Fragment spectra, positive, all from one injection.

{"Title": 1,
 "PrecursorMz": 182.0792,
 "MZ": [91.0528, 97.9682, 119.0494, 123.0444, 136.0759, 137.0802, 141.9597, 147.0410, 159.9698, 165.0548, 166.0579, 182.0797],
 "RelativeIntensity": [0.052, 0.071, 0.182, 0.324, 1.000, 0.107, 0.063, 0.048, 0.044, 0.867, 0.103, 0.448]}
Tentative composition C7H13NNaO3+. This scan alone may not settle the call. Elutes at 0.6 min.

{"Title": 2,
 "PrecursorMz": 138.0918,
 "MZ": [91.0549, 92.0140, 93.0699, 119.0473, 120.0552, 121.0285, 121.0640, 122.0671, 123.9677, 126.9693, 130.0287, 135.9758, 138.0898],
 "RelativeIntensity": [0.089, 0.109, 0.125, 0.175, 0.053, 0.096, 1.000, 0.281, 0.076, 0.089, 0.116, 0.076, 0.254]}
Tentative composition C8H12NO+. This scan alone may not settle the call. Estimated probability 0.90. Elutes at 0.7 min.
Assigned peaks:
  m/z 91.0549 C7H7+ (loss of CH5NO)
  m/z 93.0699 C7H9+ (loss of CH3NO)
  m/z 121.0640 C8H9O+ (loss of NH3)

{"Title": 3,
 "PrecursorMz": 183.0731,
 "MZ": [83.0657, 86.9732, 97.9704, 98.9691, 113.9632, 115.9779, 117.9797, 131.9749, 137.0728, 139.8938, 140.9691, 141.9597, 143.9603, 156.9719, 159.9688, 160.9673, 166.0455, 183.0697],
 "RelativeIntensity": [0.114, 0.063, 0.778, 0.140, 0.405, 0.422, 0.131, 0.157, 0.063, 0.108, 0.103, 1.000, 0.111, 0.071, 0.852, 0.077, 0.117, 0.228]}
Reads as inorganic or metal-containing ion. Estimated probability 0.80. Elutes at 1.3 min.

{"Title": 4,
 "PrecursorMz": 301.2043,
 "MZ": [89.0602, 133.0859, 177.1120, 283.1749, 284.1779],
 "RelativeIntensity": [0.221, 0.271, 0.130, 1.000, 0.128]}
By mass alone: 89.0602 C4H9O2+. Formula: undetermined. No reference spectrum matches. Elutes at 2.5 min.

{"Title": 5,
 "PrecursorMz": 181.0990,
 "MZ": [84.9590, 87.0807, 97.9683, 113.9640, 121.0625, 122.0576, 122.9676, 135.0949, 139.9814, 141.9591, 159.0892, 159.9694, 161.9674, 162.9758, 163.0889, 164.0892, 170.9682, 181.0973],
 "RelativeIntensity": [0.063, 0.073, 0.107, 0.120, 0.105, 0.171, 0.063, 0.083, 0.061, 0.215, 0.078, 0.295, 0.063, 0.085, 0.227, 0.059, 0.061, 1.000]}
Neutral losses: H2O to 163.0889. By mass alone: 87.0807 C5H11O+. Formula: undetermined. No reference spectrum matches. Elutes at 1.1 min.

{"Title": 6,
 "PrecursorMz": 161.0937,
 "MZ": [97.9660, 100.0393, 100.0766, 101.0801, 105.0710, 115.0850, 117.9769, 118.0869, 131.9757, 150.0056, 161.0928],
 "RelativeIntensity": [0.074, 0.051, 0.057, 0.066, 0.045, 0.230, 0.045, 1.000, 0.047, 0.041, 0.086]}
Neutral losses: HNCO to 118.0869. By mass alone: 118.0869 C5H12NO2+, 100.0393 C4H6NO2+. Formula: undetermined. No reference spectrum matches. Elutes at 1.4 min.

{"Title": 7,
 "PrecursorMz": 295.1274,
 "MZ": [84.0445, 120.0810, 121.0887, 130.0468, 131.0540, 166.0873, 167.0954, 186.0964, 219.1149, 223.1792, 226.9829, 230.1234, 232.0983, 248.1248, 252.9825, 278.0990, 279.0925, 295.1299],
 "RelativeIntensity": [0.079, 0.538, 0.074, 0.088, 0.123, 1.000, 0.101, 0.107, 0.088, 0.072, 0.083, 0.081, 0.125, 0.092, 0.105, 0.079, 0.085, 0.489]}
By mass alone: 120.0810 C8H10N+, 84.0445 C4H6NO+. Formula: undetermined. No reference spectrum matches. Elutes at 2.4 min.

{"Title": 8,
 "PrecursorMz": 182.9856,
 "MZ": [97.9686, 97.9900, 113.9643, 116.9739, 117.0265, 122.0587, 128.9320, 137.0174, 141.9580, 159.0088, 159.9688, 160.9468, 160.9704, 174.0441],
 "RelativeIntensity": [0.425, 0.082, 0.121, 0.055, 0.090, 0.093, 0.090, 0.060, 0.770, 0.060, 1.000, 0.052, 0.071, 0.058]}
Reads as inorganic or metal-containing ion. Estimated probability 0.80. Elutes at 1.2 min.

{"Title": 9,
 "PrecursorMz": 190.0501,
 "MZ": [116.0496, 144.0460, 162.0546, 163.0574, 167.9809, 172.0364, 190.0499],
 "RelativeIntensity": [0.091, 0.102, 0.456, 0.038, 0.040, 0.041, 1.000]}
Tentatively Kynurenic acid, O=C(O)c1cc(=O)c2ccccc2[nH]1 (C10H7NO3, [M+H]+). This scan alone may not settle the call. Estimated probability 0.54. Elutes at 2.3 min.
Assigned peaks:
  m/z 116.0496 C8H6N+ (loss of C2H2O3)
  m/z 162.0546 C9H8NO2+ (loss of CO)
  m/z 190.0499 precursor
Candidates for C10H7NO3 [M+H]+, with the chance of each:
  54% Kynurenic acid, O=C(O)c1cc(=O)c2ccccc2[nH]1
  10% 8-hydroxy-2-quinolinecarboxylic acid, O=C(O)c1ccc2cccc(O)c2n1
  36% not listed

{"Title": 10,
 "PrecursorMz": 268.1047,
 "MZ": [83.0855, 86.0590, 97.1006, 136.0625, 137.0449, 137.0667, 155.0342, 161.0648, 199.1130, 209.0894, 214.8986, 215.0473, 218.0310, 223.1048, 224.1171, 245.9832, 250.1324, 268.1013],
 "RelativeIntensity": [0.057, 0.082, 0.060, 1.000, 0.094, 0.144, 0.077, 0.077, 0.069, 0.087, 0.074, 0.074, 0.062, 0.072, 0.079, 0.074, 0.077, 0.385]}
Tentatively Adenosine, Nc1ncnc2c1ncn2C1OC(CO)C(O)C1O or a related isomer (C10H13N5O4, [M+H]+). Class: Purine nucleosides. Estimated probability 0.56. Elutes at 0.9 min.
Assigned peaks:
  m/z 83.0855 C6H11+ (loss of C4H3N5O4)
  m/z 97.1006 C7H13+ (loss of C3HN5O4)
  m/z 136.0625 C5H6N5+ (loss of C5H8O4)
  m/z 155.0342 C7H7O4+ (loss of C3H7N5)
Candidates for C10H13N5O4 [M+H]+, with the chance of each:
  26% Adenosine, Nc1ncnc2c1ncn2C1OC(CO)C(O)C1O
  6% 2-(6-aminopurin-9-yl)-5-methoxyoxolane-3,4-diol, COC1OC(n2cnc3c(N)ncnc32)C(O)C1O
  6% 2-(hydroxymethyl)-5-(2-imino-1H-purin-9-yl)oxolane-3,4-diol, N=c1nc2c(c[nH]1)ncn2C1OC(CO)C(O)C1O
  62% not listed

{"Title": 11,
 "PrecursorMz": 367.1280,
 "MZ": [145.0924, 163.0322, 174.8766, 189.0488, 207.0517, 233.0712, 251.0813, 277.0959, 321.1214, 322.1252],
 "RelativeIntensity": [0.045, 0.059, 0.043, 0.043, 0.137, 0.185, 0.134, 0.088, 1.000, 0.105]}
Tentative composition C20H19N2O5+. This scan alone may not settle the call. Elutes at 2.4 min.

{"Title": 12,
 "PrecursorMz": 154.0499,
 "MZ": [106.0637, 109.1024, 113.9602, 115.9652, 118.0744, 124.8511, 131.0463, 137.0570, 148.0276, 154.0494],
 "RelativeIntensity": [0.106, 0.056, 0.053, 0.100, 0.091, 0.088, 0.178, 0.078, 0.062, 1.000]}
Tentative composition C7H8NO3+. Elutes at 1.2 min.

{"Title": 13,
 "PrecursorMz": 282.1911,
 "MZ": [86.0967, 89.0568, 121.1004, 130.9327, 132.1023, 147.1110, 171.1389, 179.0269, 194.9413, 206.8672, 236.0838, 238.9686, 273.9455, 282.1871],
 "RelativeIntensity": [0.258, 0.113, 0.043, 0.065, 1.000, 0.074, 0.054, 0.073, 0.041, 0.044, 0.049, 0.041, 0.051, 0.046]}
Tentative composition C12H28NO6+. Estimated probability 0.59. Elutes at 0.6 min.
Assigned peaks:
  m/z 86.0967 C5H12N+ (loss of C7H16O6)
  m/z 132.1023 C6H14NO2+ (loss of C6H14O4)
  m/z 171.1389 C10H19O2+ (loss of C2H9NO4)

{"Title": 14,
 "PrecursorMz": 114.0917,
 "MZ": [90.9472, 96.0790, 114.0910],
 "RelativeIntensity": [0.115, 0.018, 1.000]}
Composition C6H12NO+; not identified further. This scan alone may not settle the call. Elutes at 2.1 min.

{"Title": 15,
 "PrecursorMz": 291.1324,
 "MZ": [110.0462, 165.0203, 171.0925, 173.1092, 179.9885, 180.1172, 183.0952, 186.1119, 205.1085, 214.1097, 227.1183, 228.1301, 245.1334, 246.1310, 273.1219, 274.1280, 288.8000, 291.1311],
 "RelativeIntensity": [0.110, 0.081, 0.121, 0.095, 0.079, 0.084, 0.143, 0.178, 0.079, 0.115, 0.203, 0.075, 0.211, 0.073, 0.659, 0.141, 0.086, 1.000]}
Tentative composition C13H20N2NaO4+. This ion alone may not settle the call. Estimated probability 0.68. Elutes at 2.4 min.
Assigned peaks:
  m/z 171.0925 C11H11N2+ (loss of C2H9NaO4)
  m/z 186.1119 C9H16NO3+ (loss of C4H4NNaO)
  m/z 214.1097 C13H14N2O+•
  m/z 273.1219 C13H18N2NaO3+ (loss of H2O)
  m/z 291.1311 precursor

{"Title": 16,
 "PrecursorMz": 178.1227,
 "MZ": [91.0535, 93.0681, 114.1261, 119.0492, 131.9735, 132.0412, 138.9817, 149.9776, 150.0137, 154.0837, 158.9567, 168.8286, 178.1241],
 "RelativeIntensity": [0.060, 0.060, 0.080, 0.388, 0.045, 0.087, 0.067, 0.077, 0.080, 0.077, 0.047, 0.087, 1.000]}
Composition C11H16NO+; not identified further. Elutes at 1.9 min.

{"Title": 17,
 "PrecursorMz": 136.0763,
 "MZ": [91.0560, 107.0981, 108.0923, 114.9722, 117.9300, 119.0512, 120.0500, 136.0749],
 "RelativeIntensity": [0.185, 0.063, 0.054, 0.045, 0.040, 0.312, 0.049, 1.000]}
Composition C8H10NO+; not identified further. This scan alone may not settle the call. Elutes at 0.6 min.

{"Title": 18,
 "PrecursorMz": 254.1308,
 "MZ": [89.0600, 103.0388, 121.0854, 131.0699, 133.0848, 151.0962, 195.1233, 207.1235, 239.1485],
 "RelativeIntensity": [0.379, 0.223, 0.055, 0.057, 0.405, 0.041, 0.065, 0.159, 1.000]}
Formula: undetermined. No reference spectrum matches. Elutes at 2.3 min.

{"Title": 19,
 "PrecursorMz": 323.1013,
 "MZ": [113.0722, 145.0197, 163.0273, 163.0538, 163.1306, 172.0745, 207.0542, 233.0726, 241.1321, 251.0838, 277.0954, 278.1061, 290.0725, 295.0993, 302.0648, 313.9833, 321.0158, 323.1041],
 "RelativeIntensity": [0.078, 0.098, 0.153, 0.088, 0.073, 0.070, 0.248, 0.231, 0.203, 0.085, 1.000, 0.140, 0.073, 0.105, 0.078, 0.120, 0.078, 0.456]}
Tentatively CC(C)(C)c1onc(OCP(=O)(O)O)c1CC(N)C(=O)O (C11H19N2O7P, [M+H]+). This scan alone may not settle the call. Estimated probability 0.66. Elutes at 2.3 min.
Assigned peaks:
  m/z 163.0273 C4H8N2O3P+ (loss of C7H12O4)
  m/z 172.0745 C4H15NO4P+ (loss of C7H5NO3)
  m/z 207.0542 C6H12N2O4P+ (loss of C5H8O3)
  m/z 277.0954 C10H18N2O5P+ (loss of CH2O2)
  m/z 323.1041 precursor
Candidates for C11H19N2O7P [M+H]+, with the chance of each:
  66% CC(C)(C)c1onc(OCP(=O)(O)O)c1CC(N)C(=O)O
  34% not listed

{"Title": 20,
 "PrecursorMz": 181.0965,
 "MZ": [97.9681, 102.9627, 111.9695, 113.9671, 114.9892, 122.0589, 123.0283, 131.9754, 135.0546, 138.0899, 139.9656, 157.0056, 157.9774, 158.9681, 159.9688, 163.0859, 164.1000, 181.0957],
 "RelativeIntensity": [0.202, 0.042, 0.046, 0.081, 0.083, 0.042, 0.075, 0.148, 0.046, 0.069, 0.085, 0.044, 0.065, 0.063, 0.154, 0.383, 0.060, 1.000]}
Neutral losses: H2O to 163.0859, HNCO to 138.0899, C2H6O to 135.0546. Formula: undetermined. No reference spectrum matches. Elutes at 1.1 min.

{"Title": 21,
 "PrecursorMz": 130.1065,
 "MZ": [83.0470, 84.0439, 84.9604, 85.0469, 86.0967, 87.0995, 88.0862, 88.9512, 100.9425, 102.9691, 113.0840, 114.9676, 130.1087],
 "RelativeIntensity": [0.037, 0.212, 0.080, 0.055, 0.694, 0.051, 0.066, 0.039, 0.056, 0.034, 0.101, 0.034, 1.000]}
Formula: undetermined. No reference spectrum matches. Elutes at 0.5 min.

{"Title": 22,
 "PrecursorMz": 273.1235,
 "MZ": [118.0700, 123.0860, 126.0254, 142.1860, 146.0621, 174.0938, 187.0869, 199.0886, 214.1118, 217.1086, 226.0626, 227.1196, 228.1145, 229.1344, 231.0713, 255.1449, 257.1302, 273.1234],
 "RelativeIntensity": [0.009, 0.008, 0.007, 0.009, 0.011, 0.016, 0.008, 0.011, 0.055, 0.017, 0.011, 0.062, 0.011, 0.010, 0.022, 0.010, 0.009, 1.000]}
Ion C15H17N2O3+, likely [M+H]+ of C15H16N2O3; structure open. Elutes at 2.2 min.

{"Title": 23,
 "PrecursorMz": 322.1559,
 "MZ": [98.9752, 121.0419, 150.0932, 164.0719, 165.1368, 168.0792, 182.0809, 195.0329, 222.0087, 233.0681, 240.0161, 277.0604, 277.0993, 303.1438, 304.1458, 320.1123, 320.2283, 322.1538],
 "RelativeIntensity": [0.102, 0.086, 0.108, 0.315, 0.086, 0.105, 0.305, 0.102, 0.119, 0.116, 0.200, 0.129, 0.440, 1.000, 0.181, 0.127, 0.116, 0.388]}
Tentative composition C19H20N3O2+. This scan alone may not settle the call. Elutes at 2.3 min.

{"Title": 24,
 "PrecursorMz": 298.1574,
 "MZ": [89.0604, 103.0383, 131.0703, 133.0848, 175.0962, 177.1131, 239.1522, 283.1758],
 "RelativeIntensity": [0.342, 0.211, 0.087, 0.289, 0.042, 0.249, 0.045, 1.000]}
By mass alone: 89.0604 C4H9O2+. Formula: undetermined. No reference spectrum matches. Elutes at 2.5 min.

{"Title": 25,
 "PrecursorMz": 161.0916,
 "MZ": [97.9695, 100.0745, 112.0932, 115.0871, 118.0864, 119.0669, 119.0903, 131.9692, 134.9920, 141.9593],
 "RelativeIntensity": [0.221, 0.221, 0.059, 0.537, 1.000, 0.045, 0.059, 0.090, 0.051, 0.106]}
Ion C6H13N2O3+, likely [M+H]+ of C6H12N2O3; structure open. This scan alone may not settle the call. Estimated probability 0.70. Elutes at 1.5 min.
Assigned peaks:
  m/z 115.0871 C5H11N2O+ (loss of CH2O2)
  m/z 118.0864 C5H12NO2+ (loss of HNCO)

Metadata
Organism or sample type: Homo sapiens
Instrument: maXis
Study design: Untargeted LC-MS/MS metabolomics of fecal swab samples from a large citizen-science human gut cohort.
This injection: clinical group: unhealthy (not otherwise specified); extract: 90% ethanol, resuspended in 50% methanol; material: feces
Title: AmericanGut3K dataset
MassIVE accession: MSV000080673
